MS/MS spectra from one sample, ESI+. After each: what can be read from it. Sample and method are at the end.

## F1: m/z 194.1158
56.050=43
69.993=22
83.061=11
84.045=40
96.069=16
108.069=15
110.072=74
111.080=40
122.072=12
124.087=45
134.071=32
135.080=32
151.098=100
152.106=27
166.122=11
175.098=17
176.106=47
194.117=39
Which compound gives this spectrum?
Best ion formula, uncertain: C11H16NO2+. A better scan would help confirm this. Eluted at 12.0 min.

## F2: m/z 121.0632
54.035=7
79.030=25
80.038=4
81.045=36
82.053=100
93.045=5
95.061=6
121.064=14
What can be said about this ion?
Fragments with one fitting formula: 81.045 C4H5N2+, 54.035 C3H4N+. Eluted at 12.1 min.

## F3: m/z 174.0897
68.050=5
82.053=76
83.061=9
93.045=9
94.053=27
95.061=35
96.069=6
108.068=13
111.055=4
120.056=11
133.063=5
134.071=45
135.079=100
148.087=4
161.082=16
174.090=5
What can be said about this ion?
Fragments with one fitting formula: 95.061 C5H7N2+, 83.061 C4H7N2+, 68.050 C4H6N+. Eluted at 12.1 min.

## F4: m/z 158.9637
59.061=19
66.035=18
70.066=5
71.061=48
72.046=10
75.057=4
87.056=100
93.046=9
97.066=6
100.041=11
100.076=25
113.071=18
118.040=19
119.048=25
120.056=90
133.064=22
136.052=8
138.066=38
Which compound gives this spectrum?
Not annotated. Eluted at 12.0 min.

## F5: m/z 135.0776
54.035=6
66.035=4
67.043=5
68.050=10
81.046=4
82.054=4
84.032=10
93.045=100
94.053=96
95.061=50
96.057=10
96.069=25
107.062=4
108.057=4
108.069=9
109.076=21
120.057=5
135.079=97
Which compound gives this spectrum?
Fragments with one fitting formula: 68.050 C4H6N+. Eluted at 12.0 min.

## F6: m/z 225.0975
68.051=6 <C4H6N+>
71.062=4 <C3H7N2+>
95.061=18 <C5H7N2+>
96.056=9 <C4H6N3+>
113.083=56 <C4H9N4+>
120.057=4
137.082=100 <C6H9N4+>
138.086=7
141.077=22 <C5H9N4O+>
155.095=21
161.082=12 <C8H9N4+>
165.077=61 <C7H9N4O+>
166.083=5
179.093=82 <C8H11N4O+>
180.097=11
183.088=39 <C7H11N4O2+>
197.103=19 <C8H13N4O2+>
207.088=7 <C9H11N4O2+>
Which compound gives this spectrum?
Likely formula C9H12N4O3 ([M+H]+, ion C9H13N4O3+). Eluted at 12.0 min.

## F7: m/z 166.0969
55.043=4
83.025=8 <C3H3N2O+>
83.061=18 <C4H7N2+>
107.061=6 <C6H7N2+>
122.071=4
123.067=3
124.051=5 <C5H6N3O+>
124.087=100 <C6H10N3+>
125.082=98
166.097=20 <precursor>
What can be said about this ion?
Likely formula C8H11N3O ([M+H]+, ion C8H12N3O+). Eluted at 12.0 min.
Structure candidates for C8H11N3O [M+H]+, most likely first: N-(2,5-dimethylpyrimidin-4-yl)acetamide, CC(=O)Nc1nc(C)ncc1C (in silico) (9%) | CC(=O)Nc1cnc(C)nc1C (in silico) (4%) | CC(=O)Nc1nc(C)cnc1C (in silico) (4%) | other (83%)

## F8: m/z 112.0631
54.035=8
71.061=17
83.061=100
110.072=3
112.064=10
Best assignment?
Fragments with one fitting formula: 83.061 C4H7N2+, 71.061 C3H7N2+, 54.035 C3H4N+. Eluted at 12.0 min.

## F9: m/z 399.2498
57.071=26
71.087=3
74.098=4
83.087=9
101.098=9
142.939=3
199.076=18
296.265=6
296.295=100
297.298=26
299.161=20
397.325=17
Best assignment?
Composition C18H40O7P+; not identified further. Eluted at 12.0 min.

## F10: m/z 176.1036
54.035=8 <C3H4N+>
68.051=11 <C4H6N+>
82.053=62
83.062=17
93.046=16
94.053=39
95.061=53
96.069=8
108.070=11
120.056=15
122.072=10
134.071=74
135.068=16
135.079=100 <C7H12NaO+>
136.088=28
137.084=11
161.082=18
176.106=89 <precursor>
What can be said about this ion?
Best ion formula, uncertain: C9H15NNaO+. Another ion of the same compound would help confirm this. Eluted at 12.0 min.

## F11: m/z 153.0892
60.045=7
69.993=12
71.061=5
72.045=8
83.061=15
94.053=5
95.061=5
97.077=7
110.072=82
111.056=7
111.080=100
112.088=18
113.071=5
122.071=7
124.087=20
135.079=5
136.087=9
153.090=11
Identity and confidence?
Neutral losses: C2H2O to 111.080. Fragments with one fitting formula: 113.071 C5H9N2O+, 111.056 C5H7N2O+, 97.077 C5H9N2+, 83.061 C4H7N2+, 60.045 C2H6NO+. Eluted at 12.0 min.

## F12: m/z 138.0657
56.050=8 <C3H6N+>
57.046=5 <C2H5N2+>
58.030=13 <C2H4NO+>
68.050=4 <C4H6N+>
69.045=11 <C3H5N2+>
81.045=5 <C4H5N2+>
95.061=15 <C5H7N2+>
96.056=17 <C4H6N3+>
96.069=5
97.040=5 <C4H5N2O+>
97.064=4
98.048=10
98.072=100
99.056=23 <C4H7N2O+>
120.056=4 <C6H6N3+>
122.071=60
136.087=10
138.066=12 <precursor>
Annotation?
Best ion formula, uncertain: C6H8N3O+. Eluted at 12.0 min.

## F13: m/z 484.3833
89.060=100 <C4H9O2+>
92.118=5
133.086=43 <C6H13O3+>
177.115=13
283.179=3
327.167=5
327.201=40 <C14H31O8+>
328.209=4
Best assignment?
Likely formula C24H50O8 ([M+NH4]+, ion C24H54NO8+). Likely class: Organooxygen compounds. Eluted at 12.0 min.
Structure candidates for C24H50O8 [M+NH4]+, most likely first: CCCCCCCCC(C)OCCOCCOCCOCCOCCOCCOCCO (in silico) (7%) | CCCCCCCCCCOCCOCCOCCOCCOCCOCCOCCO (5%) | CCCCCCC(CCC)OCCOCCOCCOCCOCCOCCOCCO (5%) | CCCCCC(CCCC)OCCOCCOCCOCCOCCOCCOCCO (4%) | CCCCCCCC(CC)OCCOCCOCCOCCOCCOCCOCCO (in silico) (3%) | other (76%)

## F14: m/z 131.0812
54.035=12 <C3H4N+>
58.054=17
59.061=100 <C2H7N2+>
60.045=28 <C2H6NO+>
64.020=14 <C4H2N+>
71.061=25 <C3H7N2+>
72.045=10 <C3H6NO+>
74.049=15
80.051=18
82.030=11 <C4H4NO+>
87.056=49 <C3H7N2O+>
89.072=23 <C3H9N2O+>
90.056=6 <C3H8NO2+>
91.030=36
91.052=16 <C2H7N2O2+>
92.038=12
101.071=57 <C4H9N2O+>
105.045=44
Identity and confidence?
Likely formula C5H10N2O2 ([M+H]+, ion C5H11N2O2+). Eluted at 12.0 min.
Structure candidates for C5H10N2O2 [M+H]+, most likely first: CC(=O)NN1CCOC1 (in silico) (9%) | N-[(E)-2-(hydroxymethylamino)ethenyl]acetamide, CC(=O)NC=CNCO (9%) | other (82%)

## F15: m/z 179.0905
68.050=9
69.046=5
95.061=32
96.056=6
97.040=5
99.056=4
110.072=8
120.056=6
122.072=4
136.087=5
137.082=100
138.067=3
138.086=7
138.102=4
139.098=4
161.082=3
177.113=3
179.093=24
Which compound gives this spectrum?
Fragments with one fitting formula: 95.061 C5H7N2+, 69.046 C3H5N2+, 68.050 C4H6N+. Eluted at 12.0 min.

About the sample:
Source given for the study: Law enforcement seizures, Powder
Sample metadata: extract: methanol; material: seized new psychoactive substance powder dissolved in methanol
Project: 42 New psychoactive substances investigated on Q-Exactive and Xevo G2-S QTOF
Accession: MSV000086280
